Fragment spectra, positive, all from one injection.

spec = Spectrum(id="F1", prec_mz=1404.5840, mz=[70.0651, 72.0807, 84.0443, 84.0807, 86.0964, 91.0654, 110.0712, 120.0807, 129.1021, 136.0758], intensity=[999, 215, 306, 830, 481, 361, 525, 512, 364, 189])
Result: Low-mass fragments fit 136.0758 C8H10NO+, 129.1021 C6H13N2O+, 120.0807 C8H10N+, 110.0712 C5H8N3+, 86.0964 C5H12N+, 84.0807 C5H10N+, 84.0443 C4H6NO+, 72.0807 C4H10N+, 70.0651 C4H8N+. Often a marker: 136.0758 (tyrosine immonium), 120.0807 (phenylalanine immonium), 110.0712 (histidine immonium); isomers are possible. Formula: undetermined. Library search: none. Retention 403 s.

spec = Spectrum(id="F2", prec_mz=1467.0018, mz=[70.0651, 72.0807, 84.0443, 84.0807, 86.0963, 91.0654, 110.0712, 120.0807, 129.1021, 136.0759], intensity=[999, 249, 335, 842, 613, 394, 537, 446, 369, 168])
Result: Low-mass fragments fit 136.0759 C8H10NO+, 129.1021 C6H13N2O+, 120.0807 C8H10N+, 110.0712 C5H8N3+, 86.0963 C5H12N+, 84.0807 C5H10N+, 84.0443 C4H6NO+, 72.0807 C4H10N+, 70.0651 C4H8N+. Often a marker: 136.0759 (tyrosine immonium), 120.0807 (phenylalanine immonium), 110.0712 (histidine immonium); isomers are possible. Formula: undetermined. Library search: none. Retention 403 s.

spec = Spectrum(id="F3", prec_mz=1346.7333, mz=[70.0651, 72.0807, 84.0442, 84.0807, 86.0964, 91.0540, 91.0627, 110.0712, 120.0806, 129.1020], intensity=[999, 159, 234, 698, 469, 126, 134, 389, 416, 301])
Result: Low-mass fragments fit 129.1020 C6H13N2O+, 120.0806 C8H10N+, 110.0712 C5H8N3+, 91.0540 C7H7+, 86.0964 C5H12N+, 84.0807 C5H10N+, 84.0442 C4H6NO+, 72.0807 C4H10N+, 70.0651 C4H8N+. Often a marker: 120.0806 (phenylalanine immonium), 110.0712 (histidine immonium), 86.0964 (leucine or isoleucine immonium); isomers are possible. Formula: undetermined. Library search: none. Retention 388 s.

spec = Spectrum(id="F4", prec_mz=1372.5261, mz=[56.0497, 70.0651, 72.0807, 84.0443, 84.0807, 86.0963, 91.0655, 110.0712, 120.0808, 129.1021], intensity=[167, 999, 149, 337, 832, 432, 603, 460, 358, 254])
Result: Low-mass fragments fit 129.1021 C6H13N2O+, 120.0808 C8H10N+, 110.0712 C5H8N3+, 86.0963 C5H12N+, 84.0807 C5H10N+, 84.0443 C4H6NO+, 72.0807 C4H10N+, 70.0651 C4H8N+, 56.0497 C3H6N+. Often a marker: 120.0808 (phenylalanine immonium), 110.0712 (histidine immonium), 86.0963 (leucine or isoleucine immonium); isomers are possible. Formula: undetermined. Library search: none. Retention 367 s.

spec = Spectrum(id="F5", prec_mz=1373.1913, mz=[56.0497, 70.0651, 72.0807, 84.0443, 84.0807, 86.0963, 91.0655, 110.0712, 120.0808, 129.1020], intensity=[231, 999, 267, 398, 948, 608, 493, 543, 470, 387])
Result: Low-mass fragments fit 129.1020 C6H13N2O+, 120.0808 C8H10N+, 110.0712 C5H8N3+, 86.0963 C5H12N+, 84.0807 C5H10N+, 84.0443 C4H6NO+, 72.0807 C4H10N+, 70.0651 C4H8N+, 56.0497 C3H6N+. Often a marker: 120.0808 (phenylalanine immonium), 110.0712 (histidine immonium), 86.0963 (leucine or isoleucine immonium); isomers are possible. Formula: undetermined. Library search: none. Retention 376 s.

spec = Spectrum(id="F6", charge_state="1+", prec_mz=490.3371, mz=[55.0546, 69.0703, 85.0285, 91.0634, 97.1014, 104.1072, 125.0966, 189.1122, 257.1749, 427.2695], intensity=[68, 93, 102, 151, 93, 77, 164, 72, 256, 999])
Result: Tentative formulas, best first: C25H48NO8+ 0.83. Assuming C25H48NO8+: assigned ions: 427.2695 C23H39O7+, 257.1749 C14H25O4+, 189.1122 C9H17O4+, 125.0966 C8H13O+, 97.1014 C7H13+, 85.0285 C4H5O2+, 69.0703 C5H9+, 55.0546 C4H7+. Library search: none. Retention 404 s.

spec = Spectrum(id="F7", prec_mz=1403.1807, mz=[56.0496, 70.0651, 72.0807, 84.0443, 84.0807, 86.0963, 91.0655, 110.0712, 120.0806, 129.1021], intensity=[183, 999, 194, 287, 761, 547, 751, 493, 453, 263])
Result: Low-mass fragments fit 129.1021 C6H13N2O+, 120.0806 C8H10N+, 110.0712 C5H8N3+, 86.0963 C5H12N+, 84.0807 C5H10N+, 84.0443 C4H6NO+, 72.0807 C4H10N+, 70.0651 C4H8N+, 56.0496 C3H6N+. Often a marker: 120.0806 (phenylalanine immonium), 110.0712 (histidine immonium), 86.0963 (leucine or isoleucine immonium); isomers are possible. Formula: undetermined. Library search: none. Retention 401 s.

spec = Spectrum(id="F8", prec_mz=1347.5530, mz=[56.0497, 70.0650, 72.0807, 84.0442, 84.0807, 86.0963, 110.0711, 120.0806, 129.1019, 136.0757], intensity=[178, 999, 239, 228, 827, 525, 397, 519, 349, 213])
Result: Low-mass fragments fit 136.0757 C8H10NO+, 129.1019 C6H13N2O+, 120.0806 C8H10N+, 110.0711 C5H8N3+, 86.0963 C5H12N+, 84.0807 C5H10N+, 84.0442 C4H6NO+, 72.0807 C4H10N+, 70.0650 C4H8N+, 56.0497 C3H6N+. Often a marker: 136.0757 (tyrosine immonium), 120.0806 (phenylalanine immonium), 110.0711 (histidine immonium); isomers are possible. Formula: undetermined. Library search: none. Retention 384 s.

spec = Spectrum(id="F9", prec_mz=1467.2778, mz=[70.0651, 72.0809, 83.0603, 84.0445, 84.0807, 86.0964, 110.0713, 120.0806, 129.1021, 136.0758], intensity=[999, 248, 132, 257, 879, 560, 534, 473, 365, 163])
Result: Low-mass fragments fit 136.0758 C8H10NO+, 129.1021 C6H13N2O+, 120.0806 C8H10N+, 110.0713 C5H8N3+, 86.0964 C5H12N+, 84.0807 C5H10N+, 84.0445 C4H6NO+, 83.0603 C4H7N2+, 72.0809 C4H10N+, 70.0651 C4H8N+. Often a marker: 136.0758 (tyrosine immonium), 120.0806 (phenylalanine immonium), 110.0713 (histidine immonium); isomers are possible. Formula: undetermined. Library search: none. Retention 379 s.

spec = Spectrum(id="F10", charge_state="1+", prec_mz=434.2742, mz=[55.0544, 69.0699, 83.0854, 91.0635, 91.0688, 97.1007, 189.1119, 245.7917, 257.1743, 295.7791], intensity=[77, 97, 60, 136, 100, 137, 116, 61, 999, 65], annotation=["C4H7+", "C5H9+", "C6H11+", "", "", "C7H13+", "C9H17O4+", "", "C14H25O4+", ""])
Result: Likely formula C21H36O8 ([M+NH4]+, ion C21H40NO8+). This scan alone may not settle the call. Retention 357 s.

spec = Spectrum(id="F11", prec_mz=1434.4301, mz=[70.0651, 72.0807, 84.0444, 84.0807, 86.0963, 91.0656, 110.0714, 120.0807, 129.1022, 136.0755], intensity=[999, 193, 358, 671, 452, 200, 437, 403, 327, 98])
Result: Low-mass fragments fit 136.0755 C8H10NO+, 129.1022 C6H13N2O+, 120.0807 C8H10N+, 110.0714 C5H8N3+, 86.0963 C5H12N+, 84.0807 C5H10N+, 84.0444 C4H6NO+, 72.0807 C4H10N+, 70.0651 C4H8N+. Often a marker: 120.0807 (phenylalanine immonium), 110.0714 (histidine immonium), 86.0963 (leucine or isoleucine immonium); isomers are possible. Formula: undetermined. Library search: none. Retention 363 s.

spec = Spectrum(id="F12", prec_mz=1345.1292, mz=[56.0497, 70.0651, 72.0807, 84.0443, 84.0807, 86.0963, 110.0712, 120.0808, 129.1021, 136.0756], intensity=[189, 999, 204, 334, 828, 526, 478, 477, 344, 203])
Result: Low-mass fragments fit 136.0756 C8H10NO+, 129.1021 C6H13N2O+, 120.0808 C8H10N+, 110.0712 C5H8N3+, 86.0963 C5H12N+, 84.0807 C5H10N+, 84.0443 C4H6NO+, 72.0807 C4H10N+, 70.0651 C4H8N+, 56.0497 C3H6N+. Often a marker: 136.0756 (tyrosine immonium), 120.0808 (phenylalanine immonium), 110.0712 (histidine immonium); isomers are possible. Formula: undetermined. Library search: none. Retention 392 s.

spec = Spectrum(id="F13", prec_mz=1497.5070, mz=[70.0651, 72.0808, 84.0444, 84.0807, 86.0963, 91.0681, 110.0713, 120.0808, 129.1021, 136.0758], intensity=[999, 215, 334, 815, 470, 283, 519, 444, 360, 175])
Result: Low-mass fragments fit 136.0758 C8H10NO+, 129.1021 C6H13N2O+, 120.0808 C8H10N+, 110.0713 C5H8N3+, 86.0963 C5H12N+, 84.0807 C5H10N+, 84.0444 C4H6NO+, 72.0808 C4H10N+, 70.0651 C4H8N+. Often a marker: 136.0758 (tyrosine immonium), 120.0808 (phenylalanine immonium), 110.0713 (histidine immonium); isomers are possible. Formula: undetermined. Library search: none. Retention 375 s.

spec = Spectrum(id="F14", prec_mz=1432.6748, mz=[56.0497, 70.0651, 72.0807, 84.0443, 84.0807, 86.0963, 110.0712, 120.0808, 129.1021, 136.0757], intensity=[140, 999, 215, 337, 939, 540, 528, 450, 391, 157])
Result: Low-mass fragments fit 136.0757 C8H10NO+, 129.1021 C6H13N2O+, 120.0808 C8H10N+, 110.0712 C5H8N3+, 86.0963 C5H12N+, 84.0807 C5H10N+, 84.0443 C4H6NO+, 72.0807 C4H10N+, 70.0651 C4H8N+, 56.0497 C3H6N+. Often a marker: 136.0757 (tyrosine immonium), 120.0808 (phenylalanine immonium), 110.0712 (histidine immonium); isomers are possible. Formula: undetermined. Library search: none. Retention 389 s.

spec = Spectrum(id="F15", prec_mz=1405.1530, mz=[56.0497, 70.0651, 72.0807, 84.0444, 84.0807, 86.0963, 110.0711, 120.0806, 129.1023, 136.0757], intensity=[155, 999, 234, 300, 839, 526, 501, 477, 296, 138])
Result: Low-mass fragments fit 136.0757 C8H10NO+, 129.1023 C6H13N2O+, 120.0806 C8H10N+, 110.0711 C5H8N3+, 86.0963 C5H12N+, 84.0807 C5H10N+, 84.0444 C4H6NO+, 72.0807 C4H10N+, 70.0651 C4H8N+, 56.0497 C3H6N+. Often a marker: 120.0806 (phenylalanine immonium), 110.0711 (histidine immonium), 86.0963 (leucine or isoleucine immonium); isomers are possible. Formula: undetermined. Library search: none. Retention 360 s.

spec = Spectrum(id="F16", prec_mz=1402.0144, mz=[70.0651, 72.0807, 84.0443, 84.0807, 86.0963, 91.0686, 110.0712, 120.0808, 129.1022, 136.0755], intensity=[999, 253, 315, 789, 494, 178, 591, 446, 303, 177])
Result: Low-mass fragments fit 136.0755 C8H10NO+, 129.1022 C6H13N2O+, 120.0808 C8H10N+, 110.0712 C5H8N3+, 86.0963 C5H12N+, 84.0807 C5H10N+, 84.0443 C4H6NO+, 72.0807 C4H10N+, 70.0651 C4H8N+. Often a marker: 136.0755 (tyrosine immonium), 120.0808 (phenylalanine immonium), 110.0712 (histidine immonium); isomers are possible. Formula: undetermined. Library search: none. Retention 380 s.

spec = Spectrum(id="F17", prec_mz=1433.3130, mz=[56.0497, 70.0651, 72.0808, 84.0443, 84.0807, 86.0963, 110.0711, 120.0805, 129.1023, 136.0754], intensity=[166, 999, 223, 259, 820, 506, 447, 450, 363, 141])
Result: Low-mass fragments fit 136.0754 C8H10NO+, 129.1023 C6H13N2O+, 120.0805 C8H10N+, 110.0711 C5H8N3+, 86.0963 C5H12N+, 84.0807 C5H10N+, 84.0443 C4H6NO+, 72.0808 C4H10N+, 70.0651 C4H8N+, 56.0497 C3H6N+. Often a marker: 120.0805 (phenylalanine immonium), 110.0711 (histidine immonium), 86.0963 (leucine or isoleucine immonium); isomers are possible. Formula: undetermined. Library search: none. Retention 380 s.

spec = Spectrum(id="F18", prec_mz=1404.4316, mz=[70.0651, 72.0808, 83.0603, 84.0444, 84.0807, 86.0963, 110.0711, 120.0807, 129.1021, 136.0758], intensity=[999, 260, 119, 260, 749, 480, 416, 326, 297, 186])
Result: Low-mass fragments fit 136.0758 C8H10NO+, 129.1021 C6H13N2O+, 120.0807 C8H10N+, 110.0711 C5H8N3+, 86.0963 C5H12N+, 84.0807 C5H10N+, 84.0444 C4H6NO+, 83.0603 C4H7N2+, 72.0808 C4H10N+, 70.0651 C4H8N+. Often a marker: 136.0758 (tyrosine immonium), 120.0807 (phenylalanine immonium), 110.0711 (histidine immonium); isomers are possible. Formula: undetermined. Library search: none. Retention 389 s.

spec = Spectrum(id="F19", charge_state="1+", prec_mz=382.2794, mz=[59.0493, 73.0279, 87.0439, 89.0596, 91.0637, 101.0593, 103.0752, 133.0858, 147.1013, 191.1273], intensity=[694, 96, 94, 999, 168, 120, 506, 421, 466, 190], annotation=["C3H7O+", "C3H5O2+", "C4H7O2+", "C4H9O2+", "", "C5H9O2+", "C5H11O2+", "C6H13O3+", "C7H15O3+", "C9H19O4+"])
Result: Tentative composition C18H40NO7+. Retention 357 s.

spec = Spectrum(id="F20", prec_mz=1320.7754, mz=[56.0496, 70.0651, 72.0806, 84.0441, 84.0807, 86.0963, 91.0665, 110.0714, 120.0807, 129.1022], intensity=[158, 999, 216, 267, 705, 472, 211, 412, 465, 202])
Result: Low-mass fragments fit 129.1022 C6H13N2O+, 120.0807 C8H10N+, 110.0714 C5H8N3+, 86.0963 C5H12N+, 84.0807 C5H10N+, 84.0441 C4H6NO+, 72.0806 C4H10N+, 70.0651 C4H8N+, 56.0496 C3H6N+. Often a marker: 120.0807 (phenylalanine immonium), 110.0714 (histidine immonium), 86.0963 (leucine or isoleucine immonium); isomers are possible. Formula: undetermined. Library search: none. Retention 391 s.

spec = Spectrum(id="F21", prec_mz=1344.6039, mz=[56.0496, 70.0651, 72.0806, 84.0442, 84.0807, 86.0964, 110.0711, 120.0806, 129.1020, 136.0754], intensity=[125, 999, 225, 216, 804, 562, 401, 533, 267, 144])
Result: Low-mass fragments fit 136.0754 C8H10NO+, 129.1020 C6H13N2O+, 120.0806 C8H10N+, 110.0711 C5H8N3+, 86.0964 C5H12N+, 84.0807 C5H10N+, 84.0442 C4H6NO+, 72.0806 C4H10N+, 70.0651 C4H8N+, 56.0496 C3H6N+. Often a marker: 120.0806 (phenylalanine immonium), 110.0711 (histidine immonium), 86.0964 (leucine or isoleucine immonium); isomers are possible. Formula: undetermined. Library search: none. Retention 368 s.

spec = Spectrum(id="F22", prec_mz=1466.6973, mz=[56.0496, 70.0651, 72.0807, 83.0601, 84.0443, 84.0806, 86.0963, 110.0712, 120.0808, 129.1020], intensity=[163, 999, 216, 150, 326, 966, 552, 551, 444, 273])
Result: Low-mass fragments fit 129.1020 C6H13N2O+, 120.0808 C8H10N+, 110.0712 C5H8N3+, 86.0963 C5H12N+, 84.0806 C5H10N+, 84.0443 C4H6NO+, 83.0601 C4H7N2+, 72.0807 C4H10N+, 70.0651 C4H8N+, 56.0496 C3H6N+. Often a marker: 120.0808 (phenylalanine immonium), 110.0712 (histidine immonium), 86.0963 (leucine or isoleucine immonium); isomers are possible. Formula: undetermined. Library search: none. Retention 372 s.

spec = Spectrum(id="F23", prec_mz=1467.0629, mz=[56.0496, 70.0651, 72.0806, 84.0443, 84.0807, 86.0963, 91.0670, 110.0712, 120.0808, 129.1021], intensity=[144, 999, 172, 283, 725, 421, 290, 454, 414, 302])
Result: Low-mass fragments fit 129.1021 C6H13N2O+, 120.0808 C8H10N+, 110.0712 C5H8N3+, 86.0963 C5H12N+, 84.0807 C5H10N+, 84.0443 C4H6NO+, 72.0806 C4H10N+, 70.0651 C4H8N+, 56.0496 C3H6N+. Often a marker: 120.0808 (phenylalanine immonium), 110.0712 (histidine immonium), 86.0963 (leucine or isoleucine immonium); isomers are possible. Formula: undetermined. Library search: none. Retention 368 s.

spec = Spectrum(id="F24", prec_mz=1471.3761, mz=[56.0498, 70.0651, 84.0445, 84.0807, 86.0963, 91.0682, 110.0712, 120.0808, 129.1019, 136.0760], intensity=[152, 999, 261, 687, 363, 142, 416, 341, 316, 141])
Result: Low-mass fragments fit 136.0760 C8H10NO+, 129.1019 C6H13N2O+, 120.0808 C8H10N+, 110.0712 C5H8N3+, 86.0963 C5H12N+, 84.0807 C5H10N+, 84.0445 C4H6NO+, 70.0651 C4H8N+, 56.0498 C3H6N+. Often a marker: 120.0808 (phenylalanine immonium), 110.0712 (histidine immonium), 86.0963 (leucine or isoleucine immonium); isomers are possible. Formula: undetermined. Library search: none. Retention 372 s.

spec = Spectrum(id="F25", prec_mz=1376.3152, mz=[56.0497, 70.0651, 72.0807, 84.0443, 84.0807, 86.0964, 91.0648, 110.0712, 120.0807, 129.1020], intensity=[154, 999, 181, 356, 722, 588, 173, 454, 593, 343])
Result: Low-mass fragments fit 129.1020 C6H13N2O+, 120.0807 C8H10N+, 110.0712 C5H8N3+, 86.0964 C5H12N+, 84.0807 C5H10N+, 84.0443 C4H6NO+, 72.0807 C4H10N+, 70.0651 C4H8N+, 56.0497 C3H6N+. Often a marker: 120.0807 (phenylalanine immonium), 110.0712 (histidine immonium), 86.0964 (leucine or isoleucine immonium); isomers are possible. Formula: undetermined. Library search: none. Retention 365 s.

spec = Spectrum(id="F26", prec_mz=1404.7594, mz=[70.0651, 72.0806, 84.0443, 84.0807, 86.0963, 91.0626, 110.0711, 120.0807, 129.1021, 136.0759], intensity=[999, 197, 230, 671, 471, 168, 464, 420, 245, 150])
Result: Low-mass fragments fit 136.0759 C8H10NO+, 129.1021 C6H13N2O+, 120.0807 C8H10N+, 110.0711 C5H8N3+, 86.0963 C5H12N+, 84.0807 C5H10N+, 84.0443 C4H6NO+, 72.0806 C4H10N+, 70.0651 C4H8N+. Often a marker: 120.0807 (phenylalanine immonium), 110.0711 (histidine immonium), 86.0963 (leucine or isoleucine immonium); isomers are possible. Formula: undetermined. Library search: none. Retention 401 s.

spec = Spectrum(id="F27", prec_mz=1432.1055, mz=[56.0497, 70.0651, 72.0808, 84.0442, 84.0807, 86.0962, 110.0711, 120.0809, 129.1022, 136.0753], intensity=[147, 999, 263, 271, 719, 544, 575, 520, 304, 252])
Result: Low-mass fragments fit 136.0753 C8H10NO+, 129.1022 C6H13N2O+, 120.0809 C8H10N+, 110.0711 C5H8N3+, 86.0962 C5H12N+, 84.0807 C5H10N+, 84.0442 C4H6NO+, 72.0808 C4H10N+, 70.0651 C4H8N+, 56.0497 C3H6N+. Often a marker: 136.0753 (tyrosine immonium), 120.0809 (phenylalanine immonium), 110.0711 (histidine immonium); isomers are possible. Formula: undetermined. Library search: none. Retention 367 s.

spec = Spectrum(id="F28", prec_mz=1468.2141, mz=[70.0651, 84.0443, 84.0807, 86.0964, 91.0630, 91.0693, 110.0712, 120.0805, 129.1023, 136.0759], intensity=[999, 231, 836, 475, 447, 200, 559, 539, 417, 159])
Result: Low-mass fragments fit 136.0759 C8H10NO+, 129.1023 C6H13N2O+, 120.0805 C8H10N+, 110.0712 C5H8N3+, 86.0964 C5H12N+, 84.0807 C5H10N+, 84.0443 C4H6NO+, 70.0651 C4H8N+. Often a marker: 136.0759 (tyrosine immonium), 120.0805 (phenylalanine immonium), 110.0712 (histidine immonium); isomers are possible. Formula: undetermined. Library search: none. Retention 360 s.

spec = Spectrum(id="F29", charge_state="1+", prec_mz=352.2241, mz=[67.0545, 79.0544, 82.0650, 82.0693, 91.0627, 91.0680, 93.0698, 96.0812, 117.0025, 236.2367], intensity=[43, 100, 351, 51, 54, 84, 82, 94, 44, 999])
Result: The ion is C16H35NO5P+. Retention 376 s.

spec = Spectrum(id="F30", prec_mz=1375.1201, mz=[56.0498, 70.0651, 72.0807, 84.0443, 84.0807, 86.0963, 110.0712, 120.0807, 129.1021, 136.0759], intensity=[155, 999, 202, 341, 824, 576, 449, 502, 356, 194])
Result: Low-mass fragments fit 136.0759 C8H10NO+, 129.1021 C6H13N2O+, 120.0807 C8H10N+, 110.0712 C5H8N3+, 86.0963 C5H12N+, 84.0807 C5H10N+, 84.0443 C4H6NO+, 72.0807 C4H10N+, 70.0651 C4H8N+, 56.0498 C3H6N+. Often a marker: 136.0759 (tyrosine immonium), 120.0807 (phenylalanine immonium), 110.0712 (histidine immonium); isomers are possible. Formula: undetermined. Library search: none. Retention 402 s.

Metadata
Organism or sample type: Mus musculus
Instrument: Q Exactive
Preparation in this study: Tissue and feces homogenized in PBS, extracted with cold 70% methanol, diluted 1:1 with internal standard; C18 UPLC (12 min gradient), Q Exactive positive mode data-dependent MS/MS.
Run details: extract: 70% methanol; material: blood serum; genotype: wild type
Title: BAAT knockout mouse metabolome
Keywords: Mouse, bile acid, BAAT
